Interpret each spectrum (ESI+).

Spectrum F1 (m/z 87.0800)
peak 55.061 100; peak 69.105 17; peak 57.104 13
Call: Composition C5H11O+; not identified further. This scan alone may not settle the call. Much of the strong signal is not assigned to this ion. Retention 11.9 min.

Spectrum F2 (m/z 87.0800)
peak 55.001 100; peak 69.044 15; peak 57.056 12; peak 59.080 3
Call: Composition C5H11O+; not identified further. This scan alone may not settle the call. Much of the strong signal is not assigned to this ion. Retention 11.9 min.

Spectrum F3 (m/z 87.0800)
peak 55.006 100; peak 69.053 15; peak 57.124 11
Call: Ion formula probably C5H11O+. This scan alone may not settle the call. Much of the strong signal is not assigned to this ion. Retention 12.0 min.

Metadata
Source: Homo sapiens
MS platform: LTQ Orbitrap Velos (Thermo Scientific)
Run details: material: maternal plasma
Study: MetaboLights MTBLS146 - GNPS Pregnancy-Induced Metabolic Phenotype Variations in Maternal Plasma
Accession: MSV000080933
